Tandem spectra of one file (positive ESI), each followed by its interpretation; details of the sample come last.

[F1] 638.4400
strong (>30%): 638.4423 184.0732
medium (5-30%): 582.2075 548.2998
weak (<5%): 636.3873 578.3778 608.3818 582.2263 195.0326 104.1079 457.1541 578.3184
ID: Probably PS O-26:0, C32H64NO9P, as [M+H]+. This scan alone may not settle the call. Estimated probability 0.70. Eluted at 1.9 min.
Peak formulas, by exact mass: 638.4423 C32H65NO9P+ precursor | 184.0732 C5H15NO4P+

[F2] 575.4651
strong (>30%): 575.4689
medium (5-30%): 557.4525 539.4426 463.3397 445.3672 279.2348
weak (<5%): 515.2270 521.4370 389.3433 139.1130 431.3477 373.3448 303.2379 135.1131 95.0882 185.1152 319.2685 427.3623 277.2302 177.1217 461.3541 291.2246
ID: Ion formula probably C36H63O5+. This scan alone may not settle the call. Eluted at 2.0 min.

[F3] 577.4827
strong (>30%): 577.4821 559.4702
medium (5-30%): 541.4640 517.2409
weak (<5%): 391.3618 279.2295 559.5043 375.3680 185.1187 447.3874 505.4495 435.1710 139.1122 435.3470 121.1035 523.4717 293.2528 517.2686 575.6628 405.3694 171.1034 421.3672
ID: Ion C36H65O5+, likely [M+H]+ of C36H64O5; structure open. Estimated probability 0.73. Eluted at 2.5 min.
Peak formulas, by exact mass: 577.4821 C36H65O5+ precursor | 559.4702 C36H63O4+ loss of H2O | 541.4640 C36H61O3+ loss of 2 H2O | 523.4717 C33H63O4+ loss of C3H2O | 435.3470 C27H47O4+ | 421.3672 C27H49O3+ | 139.1122 C9H15O+

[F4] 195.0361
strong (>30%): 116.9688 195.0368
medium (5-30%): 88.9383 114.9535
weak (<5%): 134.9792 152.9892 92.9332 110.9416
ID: Reads as inorganic or metal-containing ion. Estimated probability 0.80. Eluted at 2.3 min.

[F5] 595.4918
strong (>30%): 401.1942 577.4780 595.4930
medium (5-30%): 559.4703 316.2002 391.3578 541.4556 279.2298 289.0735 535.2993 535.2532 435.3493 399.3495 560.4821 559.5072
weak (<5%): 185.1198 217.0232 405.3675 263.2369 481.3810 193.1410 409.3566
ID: Ion formula C36H67O6+; adduct and structure open. This scan alone may not settle the call. Eluted at 2.6 min.

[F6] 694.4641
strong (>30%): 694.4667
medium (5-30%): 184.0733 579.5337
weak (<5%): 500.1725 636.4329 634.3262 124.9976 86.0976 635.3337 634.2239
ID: Ion formula probably C35H69NO10P+. Estimated probability 0.58. Eluted at 2.1 min.
Peak formulas, by exact mass: 694.4667 C35H69NO10P+ precursor | 184.0733 C5H15NO4P+

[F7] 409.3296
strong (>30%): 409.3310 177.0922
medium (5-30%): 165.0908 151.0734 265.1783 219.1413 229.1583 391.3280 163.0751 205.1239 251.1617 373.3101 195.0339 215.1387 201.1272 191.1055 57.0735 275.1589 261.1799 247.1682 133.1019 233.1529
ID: Ion formula probably C25H45O4+. This scan alone may not settle the call. Eluted at 2.0 min.

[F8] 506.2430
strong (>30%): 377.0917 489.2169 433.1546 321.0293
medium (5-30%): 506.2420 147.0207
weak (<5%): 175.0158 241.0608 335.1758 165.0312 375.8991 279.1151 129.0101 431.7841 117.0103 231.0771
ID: Ion C23H42NO7P2+, likely [M+NH4]+ of C23H38O7P2; structure open. Estimated probability 0.81. Eluted at 2.1 min.
Chance of each structure for C23H38O7P2 [M+NH4]+: CC(C)(C)c1cc(C(C)(C)C)c(OP2OCC3(CO2)COP(=O)(O)OC3)c(C(C)(C)C)c1 (in silico) 0.18 | something else 0.82
Peak formulas, by exact mass: 506.2420 C23H42NO7P2+ precursor | 489.2169 C23H39O7P2+ loss of NH3 | 433.1546 C19H31O7P2+ loss of C4H11N | 377.0917 C15H23O7P2+ | 321.0293 C11H15O7P2+ | 147.0207 C5H8O3P+

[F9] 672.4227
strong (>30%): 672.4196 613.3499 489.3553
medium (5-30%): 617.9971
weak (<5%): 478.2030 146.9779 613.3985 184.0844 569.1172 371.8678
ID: Ion formula probably C33H64NNaO9P+. Estimated probability 0.65. Eluted at 2.3 min.
Peak formulas, by exact mass: 672.4196 C33H64NNaO9P+ precursor | 613.3499 C30H55NaO9P+ loss of C3H9N

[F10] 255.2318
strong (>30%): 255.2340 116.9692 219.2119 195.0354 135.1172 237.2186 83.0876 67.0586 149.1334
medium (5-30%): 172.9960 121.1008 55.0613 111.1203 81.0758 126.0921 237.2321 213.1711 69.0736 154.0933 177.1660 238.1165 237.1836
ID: Mass differences fit 2 H2O to 219.2119. Eluted at 2.2 min.

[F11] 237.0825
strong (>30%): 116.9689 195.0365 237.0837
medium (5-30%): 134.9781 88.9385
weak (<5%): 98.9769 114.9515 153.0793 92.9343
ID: Reads as calcium adduct ion (CaC8H21O3S+). Estimated probability 0.93. Eluted at 2.3 min.

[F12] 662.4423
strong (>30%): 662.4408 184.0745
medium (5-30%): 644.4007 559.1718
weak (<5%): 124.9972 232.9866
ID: Ion formula probably C34H65NO9P+. This scan alone may not settle the call. Estimated probability 0.56. Eluted at 2.4 min.
Peak formulas, by exact mass: 662.4408 C34H65NO9P+ precursor | 184.0745 C5H15NO4P+

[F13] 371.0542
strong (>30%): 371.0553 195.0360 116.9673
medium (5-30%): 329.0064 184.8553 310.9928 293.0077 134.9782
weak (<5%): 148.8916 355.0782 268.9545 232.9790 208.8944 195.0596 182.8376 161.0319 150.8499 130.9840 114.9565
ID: Reads as metal adduct ion. Estimated probability 0.78. Eluted at 2.2 min.

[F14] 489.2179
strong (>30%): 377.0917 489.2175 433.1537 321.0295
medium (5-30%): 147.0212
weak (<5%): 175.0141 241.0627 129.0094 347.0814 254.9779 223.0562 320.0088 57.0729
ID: Ion formula probably C23H39O7P2+. Another ion of the same compound would help confirm this. Estimated probability 0.69. Eluted at 2.1 min.
Peak formulas, by exact mass: 489.2175 C23H39O7P2+ precursor | 433.1537 C19H31O7P2+ loss of C4H8 | 377.0917 C15H23O7P2+ | 321.0295 C11H15O7P2+ | 147.0212 C5H8O3P+

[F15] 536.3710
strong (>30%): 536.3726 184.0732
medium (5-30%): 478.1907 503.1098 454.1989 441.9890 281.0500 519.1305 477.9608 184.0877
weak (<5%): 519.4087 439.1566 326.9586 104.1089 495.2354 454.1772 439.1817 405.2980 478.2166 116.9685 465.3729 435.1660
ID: A weak lead: LPC 19:1, C27H54NO7P, [M+H]+. Eluted at 2.2 min.

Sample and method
Organism listed for the study: Homo sapiens/Rattus norvegicus
Method: QTOF positive mode
Dataset: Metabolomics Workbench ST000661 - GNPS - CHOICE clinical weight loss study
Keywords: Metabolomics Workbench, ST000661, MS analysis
